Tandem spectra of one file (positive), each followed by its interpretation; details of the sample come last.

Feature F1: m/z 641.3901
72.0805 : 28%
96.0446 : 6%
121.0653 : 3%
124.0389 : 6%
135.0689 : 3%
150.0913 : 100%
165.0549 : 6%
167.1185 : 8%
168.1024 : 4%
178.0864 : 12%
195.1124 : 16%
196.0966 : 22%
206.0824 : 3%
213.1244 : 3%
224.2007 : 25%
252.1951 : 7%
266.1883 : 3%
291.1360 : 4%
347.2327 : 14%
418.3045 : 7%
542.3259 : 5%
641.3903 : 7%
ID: Tentatively CCCCCCC=CCC(=O)NC(C(=O)NC1C=CC(=O)NC(C(C)C)C(=O)N(C)C(Cc2ccc(O)cc2)C(=O)OC1)C(C)C or a related isomer (C35H52N4O7, [M+H]+). Likely class: Peptidomimetics. Estimated probability 0.52. RT = 1007 s.
Structure candidates for C35H52N4O7 [M+H]+, most likely first: CCCCCCC=CCC(=O)NC(C(=O)NC1C=CC(=O)NC(C(C)C)C(=O)N(C)C(Cc2ccc(O)cc2)C(=O)OC1)C(C)C, p=0.26; something else, p=0.74

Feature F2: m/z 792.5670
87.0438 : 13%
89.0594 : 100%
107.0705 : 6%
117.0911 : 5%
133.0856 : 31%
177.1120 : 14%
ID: By mass alone: 107.0705 C4H11O3+, 89.0594 C4H9O2+, 87.0438 C4H7O2+. Possible markers: 89.0594 (polyethylene glycol unit). No confident formula. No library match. RT = 944 s

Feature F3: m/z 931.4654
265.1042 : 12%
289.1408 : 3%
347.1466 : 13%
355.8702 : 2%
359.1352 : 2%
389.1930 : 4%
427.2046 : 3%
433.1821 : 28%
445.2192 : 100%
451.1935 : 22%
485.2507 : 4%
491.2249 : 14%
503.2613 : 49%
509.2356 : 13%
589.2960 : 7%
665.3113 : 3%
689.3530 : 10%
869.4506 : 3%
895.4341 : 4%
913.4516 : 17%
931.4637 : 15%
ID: Precursor loses H2O to 913.4516. Tentative composition C47H72NaO17+. Estimated probability 0.51. RT = 977 s

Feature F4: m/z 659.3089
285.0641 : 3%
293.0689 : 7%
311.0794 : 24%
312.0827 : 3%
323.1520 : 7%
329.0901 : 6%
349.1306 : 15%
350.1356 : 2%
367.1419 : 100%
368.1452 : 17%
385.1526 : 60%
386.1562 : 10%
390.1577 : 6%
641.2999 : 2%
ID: Ranked ion formulas (unconfirmed): C34H48N2O9P+, score 0.08. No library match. RT = 893 s

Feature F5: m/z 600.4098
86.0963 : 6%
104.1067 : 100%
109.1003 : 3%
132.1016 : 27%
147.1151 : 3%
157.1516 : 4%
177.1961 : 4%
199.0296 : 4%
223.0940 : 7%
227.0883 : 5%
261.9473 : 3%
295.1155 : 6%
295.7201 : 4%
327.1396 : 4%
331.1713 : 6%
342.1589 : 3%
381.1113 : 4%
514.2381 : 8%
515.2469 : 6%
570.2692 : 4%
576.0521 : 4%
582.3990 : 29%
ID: Precursor loses H2O to 582.3990. By mass alone: 104.1067 C5H14NO+, 86.0963 C5H12N+. Possible markers: 104.1067 (choline). No confident formula. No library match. RT = 968 s

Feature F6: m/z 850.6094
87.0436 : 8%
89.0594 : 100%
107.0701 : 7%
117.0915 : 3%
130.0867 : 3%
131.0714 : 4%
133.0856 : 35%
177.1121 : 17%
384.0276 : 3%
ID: Tentative composition C41H88NO16+. Estimated probability 0.66. RT = 1006 s.
Structure candidates for C41H84O16 [M+NH4]+, most likely first: CCCCCCCCCCCOCCOCCOCCOCCOCCOCCOCCOCCOCCOCCOCCOCCOCCOCCOCCO, p=0.48; something else, p=0.52

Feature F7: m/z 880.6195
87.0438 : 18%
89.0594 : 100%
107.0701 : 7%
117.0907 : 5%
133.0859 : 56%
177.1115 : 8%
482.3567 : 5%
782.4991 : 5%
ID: C42H90NO17+; most likely C42H86O17 as [M+NH4]+. No structure assigned. Estimated probability 0.76. RT = 956 s.
Structure candidates for C42H86O17 [M+NH4]+, most likely first: CCCCCCCCCCOCCOCCOCCOCCOCCOCCOCCOCCOCCOCCOCCOCCOCCOCCOCCOCCO, p=0.47; something else, p=0.53

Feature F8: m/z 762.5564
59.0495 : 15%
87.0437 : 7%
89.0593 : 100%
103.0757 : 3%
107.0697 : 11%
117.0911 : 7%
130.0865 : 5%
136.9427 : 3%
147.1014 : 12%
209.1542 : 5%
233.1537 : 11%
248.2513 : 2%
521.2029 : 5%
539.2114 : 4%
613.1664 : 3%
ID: Tentative composition C37H80NO14+. Estimated probability 0.61. RT = 997 s.
Structure candidates for C37H76O14 [M+NH4]+, most likely first: CC(CO)OCC(C)OCC(C)OCC(C)OCC(C)OCC(C)OCC(C)OCC(C)OCC(C)OCC(C)OCC(C)OCCOCCO (in silico), p=0.06; COCC(O)COC(C)COC(C)COC(C)COC(C)COC(C)COC(C)COC(C)COC(C)COC(C)COC(C)COC(C)CO, p=0.06; something else, p=0.88

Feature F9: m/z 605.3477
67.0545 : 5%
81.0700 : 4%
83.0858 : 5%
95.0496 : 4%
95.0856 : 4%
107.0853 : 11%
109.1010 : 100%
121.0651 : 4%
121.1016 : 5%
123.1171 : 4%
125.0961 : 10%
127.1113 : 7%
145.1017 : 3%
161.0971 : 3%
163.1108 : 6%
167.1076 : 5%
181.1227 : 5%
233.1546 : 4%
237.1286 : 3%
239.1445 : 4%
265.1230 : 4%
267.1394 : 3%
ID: By mass alone: 125.0961 C8H13O+, 121.1016 C9H13+, 109.1010 C8H13+, 107.0853 C8H11+, 83.0858 C6H11+. No confident formula. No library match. RT = 949 s

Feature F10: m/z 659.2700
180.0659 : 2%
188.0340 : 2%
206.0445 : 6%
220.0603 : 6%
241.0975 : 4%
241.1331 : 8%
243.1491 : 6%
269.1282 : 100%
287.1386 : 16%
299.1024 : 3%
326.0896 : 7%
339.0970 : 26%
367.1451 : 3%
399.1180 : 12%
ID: C35H39N4O9+; most likely C35H38N4O9 as [M+H]+. No structure assigned. Likely class: Tetrapyrroles and derivatives. Estimated probability 0.86. RT = 965 s

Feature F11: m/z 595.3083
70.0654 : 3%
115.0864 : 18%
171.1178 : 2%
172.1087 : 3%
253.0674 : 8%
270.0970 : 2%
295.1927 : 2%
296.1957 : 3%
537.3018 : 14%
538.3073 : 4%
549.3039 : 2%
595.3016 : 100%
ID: Precursor loses CH2O2 to 549.3039. By mass alone: 115.0864 C5H11N2O+, 70.0654 C4H8N+. Possible markers: 70.0654 (proline immonium). No confident formula. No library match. RT = 952 s

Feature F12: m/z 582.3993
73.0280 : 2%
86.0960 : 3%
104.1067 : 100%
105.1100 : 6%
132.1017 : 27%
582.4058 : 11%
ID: By mass alone: 132.1017 C6H14NO2+, 104.1067 C5H14NO+. Possible markers: 104.1067 (choline). Ranked ion formulas (unconfirmed): C32H56NO8+, score 0.82. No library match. RT = 957 s

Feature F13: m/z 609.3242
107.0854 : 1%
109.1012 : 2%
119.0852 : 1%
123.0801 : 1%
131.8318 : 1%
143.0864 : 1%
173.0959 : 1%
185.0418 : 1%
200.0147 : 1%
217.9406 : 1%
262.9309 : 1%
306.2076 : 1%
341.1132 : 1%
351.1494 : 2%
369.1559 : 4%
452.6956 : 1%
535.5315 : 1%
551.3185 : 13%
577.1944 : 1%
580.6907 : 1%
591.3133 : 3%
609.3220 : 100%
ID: Precursor loses H2O to 591.3133. By mass alone: 119.0852 C9H11+, 109.1012 C8H13+, 107.0854 C8H11+. No confident formula. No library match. RT = 974 s

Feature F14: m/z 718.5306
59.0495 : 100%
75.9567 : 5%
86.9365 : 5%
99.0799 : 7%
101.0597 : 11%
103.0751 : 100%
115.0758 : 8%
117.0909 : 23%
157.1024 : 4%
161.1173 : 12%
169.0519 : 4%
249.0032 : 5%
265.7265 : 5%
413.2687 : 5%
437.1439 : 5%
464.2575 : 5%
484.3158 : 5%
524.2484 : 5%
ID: C35H76NO13+; most likely C35H72O13 as [M+NH4]+. No structure assigned. Likely class: Organooxygen compounds. Estimated probability 0.74. RT = 997 s

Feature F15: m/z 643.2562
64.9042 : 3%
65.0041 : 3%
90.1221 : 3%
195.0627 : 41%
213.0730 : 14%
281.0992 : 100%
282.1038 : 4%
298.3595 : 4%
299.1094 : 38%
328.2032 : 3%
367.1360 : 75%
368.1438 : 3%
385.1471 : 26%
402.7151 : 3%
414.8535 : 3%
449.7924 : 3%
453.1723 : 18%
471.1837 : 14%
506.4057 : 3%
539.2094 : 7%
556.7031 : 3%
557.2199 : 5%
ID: [M+Na]+ of C28H44O15, probably CC(O)CC(=O)OC(C)CC(=O)OC(C)CC(=O)OC(C)CC(=O)OC(C)CC(=O)OC(C)CC(=O)OC(C)CC(=O)O. Likely class: Carboxylic acids and derivatives. Estimated probability 0.79. RT = 878 s.
Structure candidates for C28H44O15 [M+Na]+, most likely first: CC(O)CC(=O)OC(C)CC(=O)OC(C)CC(=O)OC(C)CC(=O)OC(C)CC(=O)OC(C)CC(=O)OC(C)CC(=O)O, p=0.79; something else, p=0.21

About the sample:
Source: Ostreopsis
Mass spectrometer: LTQ Orbitrap Elite
This injection: method: high m/z range; material: culture supernatant; extract: PPL solid phase extraction at pH 8
Title: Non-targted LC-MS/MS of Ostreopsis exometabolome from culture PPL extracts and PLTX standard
Keywords: Ostreopsis, DOM, exometabolome
